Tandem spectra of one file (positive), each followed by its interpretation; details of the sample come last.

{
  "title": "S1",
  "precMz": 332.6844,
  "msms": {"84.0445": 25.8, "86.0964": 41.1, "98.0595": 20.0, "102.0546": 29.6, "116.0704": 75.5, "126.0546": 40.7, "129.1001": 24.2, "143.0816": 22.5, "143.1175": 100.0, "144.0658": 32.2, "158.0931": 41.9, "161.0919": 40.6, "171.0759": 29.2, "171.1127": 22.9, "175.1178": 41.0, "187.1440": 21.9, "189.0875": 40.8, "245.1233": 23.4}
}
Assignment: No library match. No confident formula. Fragments with one fitting formula: 126.0546 C6H8NO2+, 116.0704 C5H10NO2+, 102.0546 C4H8NO2+, 86.0964 C5H12N+, 84.0445 C4H6NO+. Possible markers: 86.0964 (leucine or isoleucine immonium), 84.0445 (glutamate or glutamine fragment). RT 0.5 min.

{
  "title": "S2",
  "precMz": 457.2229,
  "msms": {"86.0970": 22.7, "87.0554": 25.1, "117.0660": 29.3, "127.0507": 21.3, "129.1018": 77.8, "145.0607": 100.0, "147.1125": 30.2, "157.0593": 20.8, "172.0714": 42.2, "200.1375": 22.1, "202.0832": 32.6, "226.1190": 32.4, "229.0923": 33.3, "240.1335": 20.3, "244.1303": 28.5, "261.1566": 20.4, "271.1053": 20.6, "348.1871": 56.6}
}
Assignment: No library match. No confident formula. Fragments with one fitting formula: 172.0714 C6H10N3O3+, 145.0607 C5H9N2O3+, 117.0660 C4H9N2O2+, 87.0554 C3H7N2O+. RT 1.2 min.

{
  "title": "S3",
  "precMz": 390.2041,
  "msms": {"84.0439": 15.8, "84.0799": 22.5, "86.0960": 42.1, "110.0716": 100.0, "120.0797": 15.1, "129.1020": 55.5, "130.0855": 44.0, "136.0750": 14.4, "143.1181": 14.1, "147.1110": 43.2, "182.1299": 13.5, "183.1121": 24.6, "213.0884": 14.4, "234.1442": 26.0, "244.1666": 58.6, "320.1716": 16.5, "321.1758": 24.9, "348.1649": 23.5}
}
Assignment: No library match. No confident formula. Fragments with one fitting formula: 143.1181 C7H15N2O+, 86.0960 C5H12N+, 84.0439 C4H6NO+. Possible markers: 84.0439 (glutamate or glutamine fragment). RT 2.4 min.

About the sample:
Sample origin: Mus musculus
Instrument: impact
Study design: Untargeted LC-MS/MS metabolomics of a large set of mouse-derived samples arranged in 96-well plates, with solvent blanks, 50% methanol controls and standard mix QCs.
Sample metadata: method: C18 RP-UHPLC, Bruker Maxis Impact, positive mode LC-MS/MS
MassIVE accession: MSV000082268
